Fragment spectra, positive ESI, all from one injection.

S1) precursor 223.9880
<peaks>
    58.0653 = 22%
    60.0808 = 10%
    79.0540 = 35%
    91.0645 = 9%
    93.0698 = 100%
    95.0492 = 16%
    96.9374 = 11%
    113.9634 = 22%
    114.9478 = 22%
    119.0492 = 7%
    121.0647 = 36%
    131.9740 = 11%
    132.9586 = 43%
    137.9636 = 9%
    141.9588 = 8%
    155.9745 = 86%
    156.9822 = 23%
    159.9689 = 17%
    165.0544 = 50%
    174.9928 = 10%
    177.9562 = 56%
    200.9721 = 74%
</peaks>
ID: Reads as inorganic or metal-containing ion. RT 520 s.

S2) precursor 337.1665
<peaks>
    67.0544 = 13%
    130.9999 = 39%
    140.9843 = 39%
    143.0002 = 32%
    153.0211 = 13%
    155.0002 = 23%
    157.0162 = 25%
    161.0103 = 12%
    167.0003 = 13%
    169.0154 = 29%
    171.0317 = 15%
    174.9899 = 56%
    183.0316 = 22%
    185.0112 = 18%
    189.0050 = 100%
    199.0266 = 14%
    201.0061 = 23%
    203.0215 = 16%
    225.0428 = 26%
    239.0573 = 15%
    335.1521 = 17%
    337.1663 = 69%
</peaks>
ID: Reads as metal adduct ion. RT 520 s.

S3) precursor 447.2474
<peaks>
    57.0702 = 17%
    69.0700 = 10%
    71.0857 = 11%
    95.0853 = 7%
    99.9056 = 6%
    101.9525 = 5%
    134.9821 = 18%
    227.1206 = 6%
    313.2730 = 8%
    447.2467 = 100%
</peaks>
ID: Best ion formula, uncertain: C20H41NaO7P+. RT 520 s.

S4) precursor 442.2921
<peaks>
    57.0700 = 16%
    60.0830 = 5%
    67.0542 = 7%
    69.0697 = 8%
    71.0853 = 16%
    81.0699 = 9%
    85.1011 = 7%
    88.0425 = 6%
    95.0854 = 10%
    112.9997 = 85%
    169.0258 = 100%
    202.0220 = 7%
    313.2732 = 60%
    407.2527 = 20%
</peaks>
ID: Tentatively CCCCCCCCCCCCCCCC(=O)OCC(O)COP(=O)(O)OC or a related isomer (C20H41O7P, [M+NH4]+). RT 521 s.
Structure candidates for C20H41O7P [M+NH4]+, most likely first: CCCCCCCCCCCCCCCC(=O)OCC(O)COP(=O)(O)OC: 0.53; CCCCCCCCCCCCCCCC(=O)OC(CO)COP(=O)(O)OC (in silico): 0.03; something else: 0.44

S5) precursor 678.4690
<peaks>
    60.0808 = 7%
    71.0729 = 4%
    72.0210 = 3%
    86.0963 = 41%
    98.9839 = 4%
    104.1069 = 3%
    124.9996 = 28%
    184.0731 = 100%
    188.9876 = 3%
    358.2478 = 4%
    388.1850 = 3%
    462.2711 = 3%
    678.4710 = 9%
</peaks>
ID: Ion C35H69NO9P+, likely [M+H]+ of C35H68NO9P; structure open. RT 522 s.

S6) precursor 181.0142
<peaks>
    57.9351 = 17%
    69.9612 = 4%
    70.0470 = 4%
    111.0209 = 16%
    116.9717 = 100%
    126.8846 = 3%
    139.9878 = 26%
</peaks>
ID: Reads as inorganic or metal-containing ion. RT 524 s.

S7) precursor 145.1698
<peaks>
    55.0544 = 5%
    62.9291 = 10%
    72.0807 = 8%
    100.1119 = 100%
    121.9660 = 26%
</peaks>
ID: Mass differences fit C2H7N to 100.1119. Best ion formula, uncertain: C8H21N2+. RT 526 s.
Structure candidates for C8H20N2 [M+H]+, most likely first: 1-N,1-N,3-N,3-N-tetramethylbutane-1,3-diamine, CC(CCN(C)C)N(C)C: 0.10; N',N'-dimethylhexane-1,6-diamine, CN(C)CCCCCCN: 0.07; N,N'-diethylbutane-1,4-diamine, CCNCCCCNCC: 0.04; something else: 0.79

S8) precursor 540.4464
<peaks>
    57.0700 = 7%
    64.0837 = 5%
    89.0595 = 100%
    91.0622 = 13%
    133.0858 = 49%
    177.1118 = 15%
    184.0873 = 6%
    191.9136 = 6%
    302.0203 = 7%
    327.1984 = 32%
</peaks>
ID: Tentatively CCCCCCCCCCCCCCOCCOCCOCCOCCOCCOCCOCCO or a related isomer (C28H58O8, [M+NH4]+). RT 526 s.
Structure candidates for C28H58O8 [M+NH4]+, most likely first: CCCCCCCCCCCCCCOCCOCCOCCOCCOCCOCCOCCO: 0.59; something else: 0.41

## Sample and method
Organism: Mus musculus
Mass spectrometer: Q Exactive
Study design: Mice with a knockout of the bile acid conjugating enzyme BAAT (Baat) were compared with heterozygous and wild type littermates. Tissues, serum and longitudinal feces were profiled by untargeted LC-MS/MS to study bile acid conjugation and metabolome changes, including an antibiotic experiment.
Genotype: wild type
Extract: 70% methanol
Material: cecum
Data set: BAAT knockout mouse metabolome
Tags: Mouse, bile acid, BAAT
